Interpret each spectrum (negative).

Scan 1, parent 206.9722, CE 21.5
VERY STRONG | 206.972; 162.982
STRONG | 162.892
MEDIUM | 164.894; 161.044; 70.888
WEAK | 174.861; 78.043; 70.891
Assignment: Reads as inorganic or metal-containing ion. The spectrum may be mixed. Retention 40.3 min.

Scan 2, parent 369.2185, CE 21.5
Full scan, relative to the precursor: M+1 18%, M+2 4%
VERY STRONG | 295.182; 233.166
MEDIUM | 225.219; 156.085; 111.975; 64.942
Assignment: Tentative composition C22H29N2O3-. This scan alone may not settle the call. Retention 40.3 min.
Annotated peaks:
295.182 C19H23N2O- loss of C3H6O2
233.166 C14H21N2O- loss of C8H8O2

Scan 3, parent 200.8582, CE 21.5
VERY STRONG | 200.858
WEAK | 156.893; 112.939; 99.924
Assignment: Reads as inorganic or metal-containing ion. This scan alone may not settle the call. Retention 40.3 min.

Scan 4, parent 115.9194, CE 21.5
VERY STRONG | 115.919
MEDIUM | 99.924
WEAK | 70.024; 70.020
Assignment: Reads as inorganic or metal-containing ion. This scan alone may not settle the call. Retention 40.3 min.

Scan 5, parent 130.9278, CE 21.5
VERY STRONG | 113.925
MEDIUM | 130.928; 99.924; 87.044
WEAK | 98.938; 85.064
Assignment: Reads as inorganic or metal-containing ion. Retention 40.3 min.

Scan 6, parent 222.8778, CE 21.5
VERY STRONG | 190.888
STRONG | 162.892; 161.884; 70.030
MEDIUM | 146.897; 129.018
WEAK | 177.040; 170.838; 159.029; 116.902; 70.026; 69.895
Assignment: Reads as inorganic or metal-containing ion. Retention 40.3 min.

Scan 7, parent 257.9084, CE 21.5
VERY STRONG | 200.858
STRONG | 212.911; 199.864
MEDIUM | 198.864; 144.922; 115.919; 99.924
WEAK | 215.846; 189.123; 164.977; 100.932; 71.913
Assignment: Reads as inorganic or metal-containing ion. Retention 40.3 min.

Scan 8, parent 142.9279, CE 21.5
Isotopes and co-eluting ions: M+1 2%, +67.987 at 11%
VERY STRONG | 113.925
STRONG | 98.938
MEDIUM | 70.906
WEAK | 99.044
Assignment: Reads as inorganic or metal-containing ion. Retention 40.3 min.

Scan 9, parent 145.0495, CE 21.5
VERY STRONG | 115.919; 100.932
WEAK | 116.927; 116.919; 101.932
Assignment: Reads as inorganic or metal-containing ion. The spectrum may be mixed. Retention 40.3 min.

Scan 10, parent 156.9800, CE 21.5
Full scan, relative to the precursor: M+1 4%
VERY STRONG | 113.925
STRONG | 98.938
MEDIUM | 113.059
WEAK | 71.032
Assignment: Reads as inorganic or metal-containing ion. Retention 40.3 min.

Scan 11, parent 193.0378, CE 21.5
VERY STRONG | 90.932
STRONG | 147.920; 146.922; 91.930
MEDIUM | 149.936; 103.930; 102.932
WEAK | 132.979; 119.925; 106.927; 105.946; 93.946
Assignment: Reads as inorganic or metal-containing ion. The spectrum may be mixed. Retention 40.3 min.

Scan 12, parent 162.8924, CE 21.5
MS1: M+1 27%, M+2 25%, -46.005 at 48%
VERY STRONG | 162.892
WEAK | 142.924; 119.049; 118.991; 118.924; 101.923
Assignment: Reads as inorganic or metal-containing ion. This scan alone may not settle the call. Retention 40.3 min.

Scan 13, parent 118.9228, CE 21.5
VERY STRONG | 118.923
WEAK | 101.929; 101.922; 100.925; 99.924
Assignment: Reads as inorganic or metal-containing ion. The spectrum may be mixed. Retention 40.3 min.

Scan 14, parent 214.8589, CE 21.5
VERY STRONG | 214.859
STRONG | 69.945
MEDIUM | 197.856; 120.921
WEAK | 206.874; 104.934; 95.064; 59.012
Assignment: Reads as inorganic or metal-containing ion. This scan alone may not settle the call. The spectrum may be mixed. Retention 40.3 min.

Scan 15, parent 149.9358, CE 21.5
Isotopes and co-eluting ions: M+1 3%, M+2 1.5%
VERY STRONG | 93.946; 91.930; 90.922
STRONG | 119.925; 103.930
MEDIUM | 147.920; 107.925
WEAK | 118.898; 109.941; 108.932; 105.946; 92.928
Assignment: Reads as inorganic or metal-containing ion. Retention 40.3 min.

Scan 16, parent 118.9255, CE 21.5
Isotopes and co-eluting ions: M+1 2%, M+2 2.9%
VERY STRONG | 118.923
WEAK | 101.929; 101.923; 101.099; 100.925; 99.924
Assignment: Reads as inorganic or metal-containing ion. Retention 40.3 min.

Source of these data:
Species: Solanum lycopersicum
Mass spectrometer: Thermo Q Exactive Plus Orbitrap
This injection: material: roots; extract: isopropanol/chloroform/methanol lipid extraction; strain: Moneymaker; method: C30 reversed phase, negative mode; treatment: hypoxia (48 h waterlogging)
Dataset: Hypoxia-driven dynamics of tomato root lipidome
